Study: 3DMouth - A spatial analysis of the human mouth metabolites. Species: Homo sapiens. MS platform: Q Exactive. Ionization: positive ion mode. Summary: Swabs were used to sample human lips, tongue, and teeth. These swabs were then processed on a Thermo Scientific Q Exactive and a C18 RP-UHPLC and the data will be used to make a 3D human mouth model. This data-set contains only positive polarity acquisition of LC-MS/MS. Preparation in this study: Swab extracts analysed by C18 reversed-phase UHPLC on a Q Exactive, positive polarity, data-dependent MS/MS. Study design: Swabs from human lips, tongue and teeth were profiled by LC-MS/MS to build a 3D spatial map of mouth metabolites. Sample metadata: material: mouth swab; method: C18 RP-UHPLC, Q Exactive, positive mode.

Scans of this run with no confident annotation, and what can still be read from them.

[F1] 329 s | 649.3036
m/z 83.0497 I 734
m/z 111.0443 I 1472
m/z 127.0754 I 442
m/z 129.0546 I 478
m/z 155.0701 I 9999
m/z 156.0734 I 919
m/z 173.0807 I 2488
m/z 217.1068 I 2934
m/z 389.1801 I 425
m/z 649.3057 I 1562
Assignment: Best ion formula, uncertain: C30H49O15+. Confidence 0.66.
Annotated peaks: 83.0497 = C5H7O+ | 111.0443 = C6H7O2+ | 127.0754 = C7H11O2+ | 129.0546 = C6H9O3+ | 173.0807 = C8H13O4+ | 217.1068 = C10H17O5+ | 389.1801 = C18H29O9+ | 649.3057 = C30H49O15+ (precursor)
Ranked candidates for C30H48O15 [M+H]+: O=C1CCCCC(=O)OCCOCCOC(=O)CCCCC(=O)OCCOCCOC(=O)CCCCC(=O)OCCOCCO1 (in silico), p=22% | none of these, p=78%

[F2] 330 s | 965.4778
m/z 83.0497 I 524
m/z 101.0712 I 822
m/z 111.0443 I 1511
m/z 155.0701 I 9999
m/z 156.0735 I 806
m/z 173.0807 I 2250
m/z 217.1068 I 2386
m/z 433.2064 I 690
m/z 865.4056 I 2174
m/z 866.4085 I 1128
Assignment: Small ions: 101.0712 C4H9N2O+, 83.0497 C5H7O+. No formula scored well. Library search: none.

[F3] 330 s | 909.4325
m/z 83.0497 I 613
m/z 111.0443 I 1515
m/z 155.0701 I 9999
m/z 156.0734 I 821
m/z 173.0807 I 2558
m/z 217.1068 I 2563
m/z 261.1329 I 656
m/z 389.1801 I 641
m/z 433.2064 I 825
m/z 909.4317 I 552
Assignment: Small ions: 111.0443 C6H7O2+, 83.0497 C5H7O+. No formula scored well. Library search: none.

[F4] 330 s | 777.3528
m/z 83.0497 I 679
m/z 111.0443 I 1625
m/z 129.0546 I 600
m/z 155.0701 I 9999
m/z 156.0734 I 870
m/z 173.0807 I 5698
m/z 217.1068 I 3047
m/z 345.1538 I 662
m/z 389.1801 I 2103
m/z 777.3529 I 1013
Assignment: C36H57O18+; most likely C18H28O9 as [2M+H]+. No structure assigned. This ion alone may not settle the call. Confidence 0.77.
Annotated peaks: 83.0497 = C5H7O+ | 111.0443 = C6H7O2+ | 129.0546 = C6H9O3+ | 173.0807 = C8H13O4+ | 217.1068 = C10H17O5+ | 345.1538 = C16H25O8+ | 389.1801 = C18H29O9+ | 777.3529 = C36H57O18+ (precursor)

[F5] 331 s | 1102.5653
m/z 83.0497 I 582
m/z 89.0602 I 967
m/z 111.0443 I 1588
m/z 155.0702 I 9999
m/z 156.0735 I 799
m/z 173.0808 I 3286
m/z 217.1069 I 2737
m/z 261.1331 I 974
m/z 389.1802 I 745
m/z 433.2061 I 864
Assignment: Small ions: 111.0443 C6H7O2+, 89.0602 C4H9O2+, 83.0497 C5H7O+. No formula scored well. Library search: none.

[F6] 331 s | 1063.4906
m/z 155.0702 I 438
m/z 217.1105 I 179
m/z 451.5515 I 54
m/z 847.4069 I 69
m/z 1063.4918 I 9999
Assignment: Best ion formula, uncertain: C48H80NaO24+. This ion alone may not settle the call. Confidence 0.78.
Annotated peaks: 847.4069 = C33H67O24+ | 1063.4918 = C48H80NaO24+ (precursor)

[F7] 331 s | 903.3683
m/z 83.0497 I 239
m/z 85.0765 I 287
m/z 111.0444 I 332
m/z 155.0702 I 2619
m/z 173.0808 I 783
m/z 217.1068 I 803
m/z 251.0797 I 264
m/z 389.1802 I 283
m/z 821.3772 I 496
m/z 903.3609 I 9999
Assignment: Small ions: 111.0444 C6H7O2+, 85.0765 C4H9N2+, 83.0497 C5H7O+. No formula scored well. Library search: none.

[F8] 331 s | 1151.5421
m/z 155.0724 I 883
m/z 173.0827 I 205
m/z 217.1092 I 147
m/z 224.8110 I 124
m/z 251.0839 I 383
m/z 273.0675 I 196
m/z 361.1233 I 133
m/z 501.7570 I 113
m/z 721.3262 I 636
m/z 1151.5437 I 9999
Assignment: Best ion formula, uncertain: C52H88NaO26+. This ion alone may not settle the call.

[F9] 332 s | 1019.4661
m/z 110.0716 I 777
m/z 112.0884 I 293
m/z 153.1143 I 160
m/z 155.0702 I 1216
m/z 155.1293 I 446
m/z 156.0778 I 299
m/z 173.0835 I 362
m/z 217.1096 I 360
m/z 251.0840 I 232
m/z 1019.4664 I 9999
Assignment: Small ions: 155.1293 C7H15N4+, 110.0716 C5H8N3+. Possible markers: 110.0716 (histidine immonium). No formula scored well. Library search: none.

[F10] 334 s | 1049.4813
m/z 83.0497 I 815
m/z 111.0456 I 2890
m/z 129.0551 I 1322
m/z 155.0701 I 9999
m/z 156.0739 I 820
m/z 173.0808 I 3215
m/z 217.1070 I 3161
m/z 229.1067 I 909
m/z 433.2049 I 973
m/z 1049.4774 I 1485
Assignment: Small ions: 129.0551 C6H9O3+, 83.0497 C5H7O+. No formula scored well. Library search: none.

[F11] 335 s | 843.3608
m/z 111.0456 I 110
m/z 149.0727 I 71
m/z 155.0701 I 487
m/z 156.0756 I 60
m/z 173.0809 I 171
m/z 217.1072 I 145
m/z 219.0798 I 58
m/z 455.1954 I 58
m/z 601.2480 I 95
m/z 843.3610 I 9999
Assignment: C38H60NaO19+; most likely C38H60O19 as [M+Na]+. No structure assigned. This ion alone may not settle the call. Confidence 0.83.
Annotated peaks: 173.0809 = C8H13O4+ | 217.1072 = C10H17O5+ | 843.3610 = C38H60NaO19+ (precursor)

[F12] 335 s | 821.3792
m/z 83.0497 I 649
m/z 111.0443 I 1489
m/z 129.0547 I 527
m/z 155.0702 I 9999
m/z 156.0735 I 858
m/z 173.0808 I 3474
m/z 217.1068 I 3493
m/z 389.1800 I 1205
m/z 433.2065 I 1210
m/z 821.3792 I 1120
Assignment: Best ion formula, uncertain: C38H61O19+. Confidence 0.58.
Annotated peaks: 83.0497 = C5H7O+ | 111.0443 = C6H7O2+ | 129.0547 = C6H9O3+ | 173.0808 = C8H13O4+ | 217.1068 = C10H17O5+ | 389.1800 = C18H29O9+ | 433.2065 = C20H33O10+ | 821.3792 = C38H61O19+ (precursor)
Ranked candidates for C38H60O19 [M+H]+: O=C1CCCCC(=O)OCCOCCOC(=O)CCCCC(=O)OCCOC(=O)CCCCC(=O)OCCOCCOC(=O)CCCCC(=O)OCCOCCO1 (in silico), p=18% | none of these, p=82%

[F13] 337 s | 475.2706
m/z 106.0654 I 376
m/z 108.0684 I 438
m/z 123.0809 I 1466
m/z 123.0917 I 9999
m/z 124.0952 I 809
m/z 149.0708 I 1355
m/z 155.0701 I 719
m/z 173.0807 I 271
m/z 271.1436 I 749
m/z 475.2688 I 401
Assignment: Small ions: 123.0917 C7H11N2+, 123.0809 C8H11O+. Formula candidates: C28H35N4O3+, score 0.14. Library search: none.

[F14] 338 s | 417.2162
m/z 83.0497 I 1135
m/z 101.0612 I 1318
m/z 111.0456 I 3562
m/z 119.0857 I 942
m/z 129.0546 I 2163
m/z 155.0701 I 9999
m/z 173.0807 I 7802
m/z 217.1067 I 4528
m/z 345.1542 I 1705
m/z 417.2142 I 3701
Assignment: Small ions: 119.0857 C9H11+, 83.0497 C5H7O+. No formula scored well. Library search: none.

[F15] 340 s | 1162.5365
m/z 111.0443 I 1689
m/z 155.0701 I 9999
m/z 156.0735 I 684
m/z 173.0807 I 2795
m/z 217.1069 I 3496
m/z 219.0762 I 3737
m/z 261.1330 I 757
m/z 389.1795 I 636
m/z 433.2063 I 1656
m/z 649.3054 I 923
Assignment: Small ions: 111.0443 C6H7O2+. No formula scored well. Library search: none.
